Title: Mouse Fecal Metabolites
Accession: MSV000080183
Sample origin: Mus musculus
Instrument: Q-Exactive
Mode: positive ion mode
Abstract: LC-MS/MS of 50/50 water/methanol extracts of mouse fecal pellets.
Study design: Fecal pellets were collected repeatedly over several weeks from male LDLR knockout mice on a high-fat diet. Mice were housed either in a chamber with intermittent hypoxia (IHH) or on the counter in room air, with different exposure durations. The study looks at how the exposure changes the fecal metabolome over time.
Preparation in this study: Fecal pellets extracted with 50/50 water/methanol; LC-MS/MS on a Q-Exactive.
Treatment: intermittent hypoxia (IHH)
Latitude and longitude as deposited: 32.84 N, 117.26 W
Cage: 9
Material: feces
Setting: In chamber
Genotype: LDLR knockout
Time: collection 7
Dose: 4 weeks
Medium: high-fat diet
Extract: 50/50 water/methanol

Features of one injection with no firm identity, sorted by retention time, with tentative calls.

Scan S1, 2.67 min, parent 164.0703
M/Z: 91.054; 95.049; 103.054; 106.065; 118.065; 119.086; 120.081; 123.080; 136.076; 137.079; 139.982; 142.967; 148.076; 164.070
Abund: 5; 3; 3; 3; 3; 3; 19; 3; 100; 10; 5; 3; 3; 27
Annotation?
[M+H-H2O]+ of C9H11NO3; a weak lead is Tyrosine, NC(Cc1ccc(O)cc1)C(=O)O or something close to it. (p = 0.57).
Peaks: 164.070 precursor; 136.076 C8H10NO+ (CO lost); 120.081 C8H10N+ (CO2 lost); 91.054 C7H7+ (C2H3NO2 lost)

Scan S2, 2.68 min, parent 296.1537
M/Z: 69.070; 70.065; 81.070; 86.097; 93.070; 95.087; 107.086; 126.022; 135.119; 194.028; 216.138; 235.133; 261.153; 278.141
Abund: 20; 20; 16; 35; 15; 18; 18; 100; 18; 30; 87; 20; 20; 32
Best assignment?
Best ion formula, uncertain: C12H26NO5S+. (p = 0.53).
Peaks: 278.141 C12H24NO4S+ (H2O lost); 126.022 C2H8NO3S+; 107.086 C8H11+; 95.087 C7H11+; 93.070 C7H9+; 86.097 C5H12N+; 81.070 C6H9+; 70.065 C4H8N+; 69.070 C5H9+
Chance of each structure for C12H25NO5S [M+H]+: CCCCCCCC(O)CC(=O)NCCS(=O)(=O)O (in silico) (0.12); other (0.88)

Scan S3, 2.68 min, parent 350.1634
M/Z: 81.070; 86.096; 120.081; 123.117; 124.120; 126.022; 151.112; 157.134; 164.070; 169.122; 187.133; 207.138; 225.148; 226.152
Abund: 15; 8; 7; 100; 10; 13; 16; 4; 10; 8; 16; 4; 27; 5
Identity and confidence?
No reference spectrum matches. Tentative formulas, best first: C18H25ClN3O2+ (score 0.25, explains 91%); C17H25N3O3P+ (score 0.15, explains 88%). Fragments with one fitting formula: 123.117 C9H15+, 120.081 C8H10N+, 86.096 C5H12N+, 81.070 C6H9+.

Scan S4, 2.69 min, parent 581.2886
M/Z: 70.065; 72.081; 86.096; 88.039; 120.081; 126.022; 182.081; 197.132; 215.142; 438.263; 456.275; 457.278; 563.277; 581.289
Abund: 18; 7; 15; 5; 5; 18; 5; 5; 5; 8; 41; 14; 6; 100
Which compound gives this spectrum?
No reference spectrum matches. Formula: undetermined. Neutral losses: H2O to 563.277. Fragments with one fitting formula: 120.081 C8H10N+, 88.039 C3H6NO2+, 86.096 C5H12N+, 72.081 C4H10N+, 70.065 C4H8N+. Often a marker: 86.096 (leucine or isoleucine immonium), 70.065 (proline immonium); isomers are possible.

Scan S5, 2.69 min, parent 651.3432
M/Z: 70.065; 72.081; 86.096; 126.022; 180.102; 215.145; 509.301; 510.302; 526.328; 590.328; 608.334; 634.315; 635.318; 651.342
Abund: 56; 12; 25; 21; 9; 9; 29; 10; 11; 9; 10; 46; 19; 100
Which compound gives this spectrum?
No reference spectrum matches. Formula: undetermined. Neutral losses: NH3 to 634.315. Fragments with one fitting formula: 86.096 C5H12N+, 72.081 C4H10N+, 70.065 C4H8N+. Often a marker: 86.096 (leucine or isoleucine immonium), 70.065 (proline immonium); isomers are possible.

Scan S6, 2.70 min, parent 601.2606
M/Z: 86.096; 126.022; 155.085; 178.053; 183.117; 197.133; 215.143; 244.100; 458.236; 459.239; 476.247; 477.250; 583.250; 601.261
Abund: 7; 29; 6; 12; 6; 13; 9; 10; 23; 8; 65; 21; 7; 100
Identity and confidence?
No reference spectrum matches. Formula: undetermined. Neutral losses: H2O to 583.250. Fragments with one fitting formula: 155.085 C12H11+, 86.096 C5H12N+.

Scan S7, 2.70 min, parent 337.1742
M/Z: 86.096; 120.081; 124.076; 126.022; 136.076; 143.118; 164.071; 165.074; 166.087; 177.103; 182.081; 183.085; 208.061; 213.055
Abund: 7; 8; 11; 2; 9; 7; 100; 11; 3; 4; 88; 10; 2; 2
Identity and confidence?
Ion C17H25N2O5+, likely [M+H]+ of C17H24N2O5; structure open. This scan alone may not settle the call. (p = 0.75).
Peaks: 182.081 C9H12NO3+; 164.071 C9H10NO2+; 143.118 C7H15N2O+; 136.076 C8H10NO+; 124.076 C7H10NO+; 120.081 C8H10N+; 86.096 C5H12N+

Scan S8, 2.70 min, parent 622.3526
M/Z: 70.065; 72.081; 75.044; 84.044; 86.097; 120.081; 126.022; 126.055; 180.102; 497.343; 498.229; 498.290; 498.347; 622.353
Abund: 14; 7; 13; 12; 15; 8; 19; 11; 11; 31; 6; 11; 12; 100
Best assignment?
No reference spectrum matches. Formula: undetermined. Fragments with one fitting formula: 120.081 C8H10N+, 86.097 C5H12N+, 84.044 C4H6NO+, 75.044 C3H7O2+, 72.081 C4H10N+, 70.065 C4H8N+. Often a marker: 120.081 (phenylalanine immonium), 86.097 (leucine or isoleucine immonium), 84.044 (glutamate or glutamine fragment); isomers are possible.

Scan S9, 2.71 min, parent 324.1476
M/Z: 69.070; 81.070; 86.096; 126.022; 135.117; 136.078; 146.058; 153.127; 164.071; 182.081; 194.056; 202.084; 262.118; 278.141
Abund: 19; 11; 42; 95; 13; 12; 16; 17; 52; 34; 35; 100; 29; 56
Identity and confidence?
Ion C13H26NO6S+, likely [M+H]+ of C13H25NO6S; structure open. (p = 0.82).
Peaks: 278.141 C12H24NO4S+ (CH2O2 lost); 164.071 C9H10NO2+; 153.127 C10H17O+; 135.117 C10H15+; 126.022 C2H8NO3S+; 86.096 C5H12N+; 81.070 C6H9+; 69.070 C5H9+
Chance of each structure for C13H25NO6S [M+H]+: O=C(O)CCCCCCCCCC(=O)NCCS(=O)(=O)O (in silico) (0.14); other (0.86)

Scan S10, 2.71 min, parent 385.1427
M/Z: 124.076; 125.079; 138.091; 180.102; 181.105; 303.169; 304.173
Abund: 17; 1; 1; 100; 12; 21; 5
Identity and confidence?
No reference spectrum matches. Tentative formulas, best first: C17H25N2O6S+ (score 0.23, explains 88%).

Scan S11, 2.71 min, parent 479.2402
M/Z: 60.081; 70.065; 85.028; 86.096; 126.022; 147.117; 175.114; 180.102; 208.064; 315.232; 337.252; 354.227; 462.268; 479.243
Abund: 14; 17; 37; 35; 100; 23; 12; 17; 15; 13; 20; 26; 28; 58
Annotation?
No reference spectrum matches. Formula: undetermined. Fragments with one fitting formula: 147.117 C11H15+, 86.096 C5H12N+, 85.028 C4H5O2+, 70.065 C4H8N+, 60.081 C3H10N+. Often a marker: 86.096 (leucine or isoleucine immonium), 85.028 (the acylcarnitine marker), 70.065 (proline immonium); isomers are possible.

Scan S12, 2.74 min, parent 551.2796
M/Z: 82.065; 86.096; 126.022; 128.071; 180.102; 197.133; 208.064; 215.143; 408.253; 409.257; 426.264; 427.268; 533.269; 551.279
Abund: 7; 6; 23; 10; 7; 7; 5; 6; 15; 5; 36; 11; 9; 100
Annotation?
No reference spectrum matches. Formula: undetermined. Neutral losses: H2O to 533.269. Fragments with one fitting formula: 86.096 C5H12N+, 82.065 C5H8N+. Often a marker: 86.096 (leucine or isoleucine immonium); isomers are possible.

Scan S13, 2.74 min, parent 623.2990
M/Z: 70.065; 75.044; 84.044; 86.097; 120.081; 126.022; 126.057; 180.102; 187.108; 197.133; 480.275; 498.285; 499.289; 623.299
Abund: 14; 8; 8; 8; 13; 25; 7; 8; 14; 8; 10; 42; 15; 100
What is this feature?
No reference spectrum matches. Tentative formulas, best first: C31H47N2O9S+ (score 0.10, explains 96%). Fragments with one fitting formula: 120.081 C8H10N+, 86.097 C5H12N+, 84.044 C4H6NO+, 75.044 C3H7O2+, 70.065 C4H8N+. Often a marker: 120.081 (phenylalanine immonium), 86.097 (leucine or isoleucine immonium), 84.044 (glutamate or glutamine fragment); isomers are possible.

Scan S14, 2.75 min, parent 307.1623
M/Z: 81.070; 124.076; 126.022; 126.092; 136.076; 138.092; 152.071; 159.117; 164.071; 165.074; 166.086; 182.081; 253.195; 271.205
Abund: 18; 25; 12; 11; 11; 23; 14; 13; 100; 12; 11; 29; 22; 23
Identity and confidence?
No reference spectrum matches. Formula: undetermined. Fragments with one fitting formula: 81.070 C6H9+.

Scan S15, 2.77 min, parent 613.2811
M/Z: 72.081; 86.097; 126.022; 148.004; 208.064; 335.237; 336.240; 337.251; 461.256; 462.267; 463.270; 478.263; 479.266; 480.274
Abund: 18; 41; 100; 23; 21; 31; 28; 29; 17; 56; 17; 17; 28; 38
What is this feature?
Best ion formula, uncertain: C26H49N2O10S2+. (p = 0.56).
Peaks: 479.266 C23H43O8S+; 462.267 C22H40NO9+; 208.064 C7H14NO4S+; 126.022 C2H8NO3S+; 86.097 C5H12N+; 72.081 C4H10N+
Chance of each structure for C26H45NO10S2 [M+NH4]+: 3-Sulfocholyltaurine, CC(CCC(=O)NCCS(=O)(=O)O)C1CCC2C3C(O)CC4CC(OS(=O)(=O)O)CCC4(C)C3CC(O)C12C (0.12); other (0.88)

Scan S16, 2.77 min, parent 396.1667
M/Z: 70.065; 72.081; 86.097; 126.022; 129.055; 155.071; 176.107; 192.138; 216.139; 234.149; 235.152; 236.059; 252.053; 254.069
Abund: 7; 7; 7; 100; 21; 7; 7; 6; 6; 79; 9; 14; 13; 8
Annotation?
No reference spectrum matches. Tentative formulas, best first: C16H30NO8S+ (score 0.28, explains 100%). Fragments with one fitting formula: 86.097 C5H12N+, 72.081 C4H10N+, 70.065 C4H8N+.

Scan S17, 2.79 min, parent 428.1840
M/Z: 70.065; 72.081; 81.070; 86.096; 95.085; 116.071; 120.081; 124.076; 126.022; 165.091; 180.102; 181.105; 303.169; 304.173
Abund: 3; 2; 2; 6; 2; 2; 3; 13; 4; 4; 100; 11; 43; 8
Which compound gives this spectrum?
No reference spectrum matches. Tentative formulas, best first: C19H30N3O6S+ (score 0.13, explains 100%). Fragments with one fitting formula: 86.096 C5H12N+.

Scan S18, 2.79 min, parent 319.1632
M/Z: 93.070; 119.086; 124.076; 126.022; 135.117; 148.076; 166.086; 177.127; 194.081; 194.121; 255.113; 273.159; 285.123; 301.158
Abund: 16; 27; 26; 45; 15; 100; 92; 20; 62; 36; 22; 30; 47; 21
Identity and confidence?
Best ion formula, uncertain: C17H23N2O4+. This scan alone may not settle the call. (p = 0.53).
Peaks: 285.123 C16H17N2O3+ (CH6O lost); 273.159 C16H21N2O2+ (CH2O2 lost); 255.113 C15H15N2O2+ (C2H8O2 lost); 194.081 C10H12NO3+; 177.127 C12H17O+; 166.086 C9H12NO2+; 148.076 C9H10NO+; 135.117 C10H15+; 124.076 C7H10NO+; 119.086 C9H11+; 93.070 C7H9+

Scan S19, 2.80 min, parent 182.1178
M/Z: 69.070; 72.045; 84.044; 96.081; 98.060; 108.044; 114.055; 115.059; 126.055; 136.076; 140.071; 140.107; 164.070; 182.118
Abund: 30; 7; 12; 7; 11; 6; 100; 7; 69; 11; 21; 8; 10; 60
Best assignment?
Ion C10H16NO2+, likely [M+H]+ of C10H15NO2; structure open. (p = 0.89).
Peaks: 182.118 precursor; 140.107 C8H14NO+ (C2H2O lost); 140.071 C7H10NO2+ (C3H6 lost); 136.076 C8H10NO+ (C2H6O lost); 126.055 C6H8NO2+ (C4H8 lost); 114.055 C5H8NO2+ (C5H8 lost); 108.044 C6H6NO+ (C4H10O lost); 98.060 C5H8NO+ (C5H8O lost); 96.081 C6H10N+ (C4H6O2 lost); 84.044 C4H6NO+ (C6H10O lost); 72.045 C3H6NO+; 69.070 C5H9+

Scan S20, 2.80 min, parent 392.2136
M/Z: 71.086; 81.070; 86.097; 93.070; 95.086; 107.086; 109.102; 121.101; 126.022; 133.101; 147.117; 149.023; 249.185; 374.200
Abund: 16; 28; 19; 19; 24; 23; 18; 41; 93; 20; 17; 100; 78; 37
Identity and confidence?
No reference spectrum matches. Formula: undetermined. Fragments with one fitting formula: 147.117 C11H15+, 133.101 C10H13+, 121.101 C9H13+, 107.086 C8H11+, 95.086 C7H11+, 93.070 C7H9+, 86.097 C5H12N+, 81.070 C6H9+, 71.086 C5H11+. Often a marker: 86.097 (leucine or isoleucine immonium); isomers are possible.

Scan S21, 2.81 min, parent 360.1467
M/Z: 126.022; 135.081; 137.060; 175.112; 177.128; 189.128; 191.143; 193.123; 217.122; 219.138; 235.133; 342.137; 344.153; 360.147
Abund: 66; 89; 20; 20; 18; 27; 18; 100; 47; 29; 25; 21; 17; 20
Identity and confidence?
Ion C16H26NO6S+, likely [M+H]+ of C16H25NO6S; structure open. This scan alone may not settle the call. (p = 0.84).
Peaks: 360.147 precursor; 342.137 C16H24NO5S+ (H2O lost); 235.133 C14H19O3+; 219.138 C14H19O2+; 217.122 C14H17O2+; 193.123 C12H17O2+; 191.143 C13H19O+; 189.128 C13H17O+; 177.128 C12H17O+; 175.112 C12H15O+; 137.060 C8H9O2+; 135.081 C9H11O+; 126.022 C2H8NO3S+
Chance of each structure for C16H25NO6S [M+H]+: COc1cc(CCCCCCC(=O)NCCS(=O)(=O)O)ccc1O (in silico) (0.16); other (0.84)

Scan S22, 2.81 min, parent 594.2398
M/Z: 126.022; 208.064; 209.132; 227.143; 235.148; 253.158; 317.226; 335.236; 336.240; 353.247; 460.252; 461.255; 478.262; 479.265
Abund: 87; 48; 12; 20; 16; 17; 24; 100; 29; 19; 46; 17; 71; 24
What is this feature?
Ion C26H44NO10S2+, likely [M+H]+ of C26H43NO10S2; structure open. Class: Steroids and steroid derivatives. (p = 0.85).
Peaks: 353.247 C24H33O2+; 335.236 C24H31O+; 317.226 C24H29+; 253.158 C18H21O+; 235.148 C18H19+; 227.143 C16H19O+; 209.132 C16H17+; 208.064 C7H14NO4S+; 126.022 C2H8NO3S+
Chance of each structure for C26H43NO10S2 [M+H]+: CC(CCC(=O)NCCS(=O)(=O)O)C1CCC2C3C(=O)CC4CC(OS(=O)(=O)O)CCC4(C)C3CC(O)C12C (in silico) (0.04); CC(CCC(=O)NCCS(=O)(=O)O)C1CCC2C3C(OS(=O)(=O)O)CC4CC(=O)CCC4(C)C3CC(O)C12C (in silico) (0.03); CC(CCC(=O)NCCS(=O)(=O)O)C1CCC2C3C(O)CC4CC(=O)CCC4(C)C3CC(OS(=O)(=O)O)C12C (in silico) (0.03); other (0.90)

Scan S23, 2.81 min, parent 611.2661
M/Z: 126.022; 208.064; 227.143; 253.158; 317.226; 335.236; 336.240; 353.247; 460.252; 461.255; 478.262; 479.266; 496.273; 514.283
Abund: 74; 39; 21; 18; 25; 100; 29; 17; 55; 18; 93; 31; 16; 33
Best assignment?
Ion C26H47N2O10S2+, likely [M+NH4]+ of C26H43NO10S2; structure open. Class: Steroids and steroid derivatives. (p = 0.84).
Peaks: 514.283 C26H44NO7S+ (H3NO3S lost); 496.273 C23H46NO6S2+; 227.143 C16H19O+; 208.064 C7H14NO4S+; 126.022 C2H8NO3S+

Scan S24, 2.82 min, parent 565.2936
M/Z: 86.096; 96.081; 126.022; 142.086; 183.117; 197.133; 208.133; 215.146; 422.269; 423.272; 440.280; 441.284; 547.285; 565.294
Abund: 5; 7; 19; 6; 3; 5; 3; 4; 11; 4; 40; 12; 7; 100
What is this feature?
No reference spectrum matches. Tentative formulas, best first: C29H45N2O7S+ (score 0.22, explains 100%). Neutral losses: H2O to 547.285. Fragments with one fitting formula: 96.081 C6H10N+, 86.096 C5H12N+.

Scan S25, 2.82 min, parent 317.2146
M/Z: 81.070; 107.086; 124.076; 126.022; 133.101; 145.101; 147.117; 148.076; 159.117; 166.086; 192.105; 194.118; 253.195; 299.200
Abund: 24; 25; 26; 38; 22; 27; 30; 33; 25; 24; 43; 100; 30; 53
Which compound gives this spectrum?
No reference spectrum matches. Formula: undetermined. Fragments with one fitting formula: 107.086 C8H11+, 81.070 C6H9+.

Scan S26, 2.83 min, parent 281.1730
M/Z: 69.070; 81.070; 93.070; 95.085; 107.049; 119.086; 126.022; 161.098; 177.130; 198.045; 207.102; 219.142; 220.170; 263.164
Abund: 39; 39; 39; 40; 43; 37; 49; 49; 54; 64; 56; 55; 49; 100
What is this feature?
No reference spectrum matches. Formula: undetermined. Neutral losses: H2O to 263.164. Fragments with one fitting formula: 119.086 C9H11+, 95.085 C7H11+, 93.070 C7H9+, 81.070 C6H9+, 69.070 C5H9+.

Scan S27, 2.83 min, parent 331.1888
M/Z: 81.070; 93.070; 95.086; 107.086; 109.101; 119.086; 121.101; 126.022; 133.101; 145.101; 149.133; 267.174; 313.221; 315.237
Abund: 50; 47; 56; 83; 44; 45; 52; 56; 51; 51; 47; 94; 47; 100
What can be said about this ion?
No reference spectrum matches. Formula: undetermined. Neutral losses: CH2O2 + H2O to 267.174. Fragments with one fitting formula: 149.133 C11H17+, 145.101 C11H13+, 133.101 C10H13+, 121.101 C9H13+, 119.086 C9H11+, 109.101 C8H13+, 107.086 C8H11+, 95.086 C7H11+, 93.070 C7H9+, 81.070 C6H9+.

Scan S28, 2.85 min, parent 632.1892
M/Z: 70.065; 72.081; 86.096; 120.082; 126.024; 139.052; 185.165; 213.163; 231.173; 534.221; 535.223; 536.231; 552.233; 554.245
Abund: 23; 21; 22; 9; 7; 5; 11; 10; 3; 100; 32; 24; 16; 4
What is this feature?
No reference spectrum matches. Formula: undetermined. Neutral losses: SO3 to 552.233. Fragments with one fitting formula: 86.096 C5H12N+, 72.081 C4H10N+, 70.065 C4H8N+. Often a marker: 86.096 (leucine or isoleucine immonium), 70.065 (proline immonium); isomers are possible.

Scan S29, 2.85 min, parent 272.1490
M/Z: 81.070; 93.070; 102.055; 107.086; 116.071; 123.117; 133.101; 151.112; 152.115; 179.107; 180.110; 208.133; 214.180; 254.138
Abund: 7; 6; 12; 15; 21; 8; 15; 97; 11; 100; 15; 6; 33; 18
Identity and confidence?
Ion C13H22NO5+, likely [M+H]+ of C13H21NO5; structure open. (p = 0.87).
Peaks: 254.138 C13H20NO4+ (H2O lost); 208.133 C12H18NO2+ (CH2O2 + H2O lost); 179.107 C11H15O2+ (C2H7NO3 lost); 151.112 C10H15O+; 133.101 C10H13+; 123.117 C9H15+; 116.071 C5H10NO2+; 107.086 C8H11+; 102.055 C4H8NO2+; 93.070 C7H9+; 81.070 C6H9+
